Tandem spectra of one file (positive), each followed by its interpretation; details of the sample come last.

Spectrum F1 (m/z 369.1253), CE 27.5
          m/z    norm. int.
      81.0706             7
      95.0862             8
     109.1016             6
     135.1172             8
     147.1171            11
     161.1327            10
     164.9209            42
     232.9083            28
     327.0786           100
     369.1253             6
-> Ion formula probably C21H22O4P+. Confidence 0.50. The spectrum may be mixed. Retention time: 633 s.
Annotated peaks: 81.0706 C6H9+; 95.0862 C7H11+; 109.1016 C8H13+; 135.1172 C10H15+; 147.1171 C11H15+; 161.1327 C12H17+; 327.0786 C18H16O4P+; 369.1253 C21H22O4P+ precursor

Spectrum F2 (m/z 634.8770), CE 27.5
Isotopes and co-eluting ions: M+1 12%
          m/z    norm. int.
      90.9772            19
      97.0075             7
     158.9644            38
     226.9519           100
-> Reads as inorganic or metal-containing ion. Confidence 0.80. Retention time: 635 s.

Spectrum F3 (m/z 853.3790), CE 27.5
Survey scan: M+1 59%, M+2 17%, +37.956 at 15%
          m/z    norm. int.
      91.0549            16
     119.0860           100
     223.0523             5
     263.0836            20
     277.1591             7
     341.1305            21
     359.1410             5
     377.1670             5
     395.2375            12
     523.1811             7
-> Tentatively CC(C)(c1ccccc1)c1ccc(OP2OCC3(CO2)COP(Oc2ccc(C(C)(C)c4ccccc4)cc2C(C)(C)c2ccccc2)OC3)c(C(C)(C)c2ccccc2)c1 or a related isomer (C53H58O6P2, [M+H]+). Confidence 0.51. Retention time: 634 s.
Annotated peaks: 91.0549 C7H7+; 119.0860 C9H11+; 223.0523 C11H12O3P+; 263.0836 C14H16O3P+; 277.1591 C20H21O+; 341.1305 C20H22O3P+; 395.2375 C29H31O+; 523.1811 C29H33O5P2+
Ranked candidates for C53H58O6P2 [M+H]+: CC(C)(c1ccccc1)c1ccc(OP2OCC3(CO2)COP(Oc2ccc(C(C)(C)c4ccccc4)cc2C(C)(C)c2ccccc2)OC3)c(C(C)(C)c2ccccc2)c1 26%; CC(C)(c1ccccc1)c1ccc(OP2OCC3(CO2)COP(Oc2ccc(C(C)(C)c4ccccc4)cc2C(C)(C)c2ccccc2)OC3)c(CCCc2ccccc2)c1 6%; not listed 68%

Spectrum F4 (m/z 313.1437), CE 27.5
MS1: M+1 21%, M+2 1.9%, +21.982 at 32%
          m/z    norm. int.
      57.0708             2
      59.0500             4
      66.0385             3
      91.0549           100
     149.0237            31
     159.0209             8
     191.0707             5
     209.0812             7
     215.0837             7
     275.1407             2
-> Likely Benzyl butyl phthalate, CCCCOC(=O)c1ccccc1C(=O)OCc1ccccc1 or a close isomer (C19H20O4, [M+H]+). Likely class: Benzene and substituted derivatives. Confidence 0.83. Retention time: 634 s.
Annotated peaks: 91.0549 C7H7+; 149.0237 C8H5O3+; 191.0707 C11H11O3+; 209.0812 C11H13O4+
Ranked candidates for C19H20O4 [M+H]+: Benzyl butyl phthalate, CCCCOC(=O)c1ccccc1C(=O)OCc1ccccc1 83%; not listed 17%

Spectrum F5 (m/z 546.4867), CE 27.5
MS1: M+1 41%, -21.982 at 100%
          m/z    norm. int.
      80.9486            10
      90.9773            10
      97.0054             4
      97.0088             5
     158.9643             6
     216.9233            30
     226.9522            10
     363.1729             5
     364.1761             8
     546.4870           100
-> Ion formula C33H65NNaO3+; adduct and structure open. This ion alone may not settle the call. Retention time: 632 s.

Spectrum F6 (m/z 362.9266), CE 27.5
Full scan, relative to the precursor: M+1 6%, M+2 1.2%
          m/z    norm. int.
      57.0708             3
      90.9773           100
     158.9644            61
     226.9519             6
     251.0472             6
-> Probably not a sample metabolite as such: salt cluster ion, C5H5O10Na6+. Confidence 0.94. Retention time: 634 s.

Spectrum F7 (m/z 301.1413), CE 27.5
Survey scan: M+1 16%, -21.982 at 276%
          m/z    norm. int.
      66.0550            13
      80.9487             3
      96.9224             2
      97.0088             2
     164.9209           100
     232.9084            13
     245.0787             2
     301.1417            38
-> Ion formula C16H22NaO4+; adduct and structure open. This ion alone may not settle the call. Some main peaks are unassigned, so the spectrum may be mixed. Retention time: 634 s.

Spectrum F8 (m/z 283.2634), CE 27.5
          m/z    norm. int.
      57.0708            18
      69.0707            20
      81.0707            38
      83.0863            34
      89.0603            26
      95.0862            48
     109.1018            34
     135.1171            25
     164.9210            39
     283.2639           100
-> C18H35O2+; most likely C18H34O2 as [M+H]+. No structure assigned. Confidence 0.78. The spectrum may be mixed. Retention time: 633 s.
Annotated peaks: 57.0708 C4H9+; 69.0707 C5H9+; 81.0707 C6H9+; 83.0863 C6H11+; 95.0862 C7H11+; 109.1018 C8H13+; 135.1171 C10H15+; 283.2639 C18H35O2+ precursor

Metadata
Sample origin: Homo sapiens
Acquired on: Thermo Q Exactive Orbitrap
This injection: material: Adipocyte spheroids; method: hexane phase; reversed phase C18; positive mode; time: day 0; strain: TERT-hWA; treatment: adipogenic differentiation cocktail; extract: hexane phase
Project: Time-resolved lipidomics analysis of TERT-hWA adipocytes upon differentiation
